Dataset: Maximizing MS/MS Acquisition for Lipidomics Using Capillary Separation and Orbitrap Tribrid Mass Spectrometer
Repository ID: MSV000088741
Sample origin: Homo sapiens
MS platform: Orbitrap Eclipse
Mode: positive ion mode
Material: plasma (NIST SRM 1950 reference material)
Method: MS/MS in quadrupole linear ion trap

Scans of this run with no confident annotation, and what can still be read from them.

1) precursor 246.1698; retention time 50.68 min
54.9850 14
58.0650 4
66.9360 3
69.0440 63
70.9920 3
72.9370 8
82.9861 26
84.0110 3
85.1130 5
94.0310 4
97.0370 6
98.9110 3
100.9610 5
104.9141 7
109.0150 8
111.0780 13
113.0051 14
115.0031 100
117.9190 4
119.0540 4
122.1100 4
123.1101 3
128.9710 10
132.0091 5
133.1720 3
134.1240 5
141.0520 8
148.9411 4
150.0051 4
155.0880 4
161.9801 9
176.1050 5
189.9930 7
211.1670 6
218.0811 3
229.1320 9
Best ion formula, uncertain: C12H24NO4+. A better scan would help confirm this.

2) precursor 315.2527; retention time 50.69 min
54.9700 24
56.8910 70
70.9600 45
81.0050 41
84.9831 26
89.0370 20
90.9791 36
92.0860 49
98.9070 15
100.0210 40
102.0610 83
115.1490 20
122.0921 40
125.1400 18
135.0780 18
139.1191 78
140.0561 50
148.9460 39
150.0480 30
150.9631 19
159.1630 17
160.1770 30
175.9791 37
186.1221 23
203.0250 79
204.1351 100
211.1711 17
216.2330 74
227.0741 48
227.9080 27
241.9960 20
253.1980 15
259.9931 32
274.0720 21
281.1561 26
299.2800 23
Best ion formula, uncertain: C18H35O4+. Much of the strong signal is not assigned to this ion.

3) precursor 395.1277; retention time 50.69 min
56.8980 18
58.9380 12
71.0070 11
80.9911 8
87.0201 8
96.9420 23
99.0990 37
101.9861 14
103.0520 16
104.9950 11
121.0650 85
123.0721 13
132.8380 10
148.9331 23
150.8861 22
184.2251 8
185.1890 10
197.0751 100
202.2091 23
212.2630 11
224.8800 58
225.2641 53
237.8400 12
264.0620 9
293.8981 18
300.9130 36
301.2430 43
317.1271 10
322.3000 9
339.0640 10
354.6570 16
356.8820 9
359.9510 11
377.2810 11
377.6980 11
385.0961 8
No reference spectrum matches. No confident formula. Losses from the precursor: C4H8 to 339.0640.
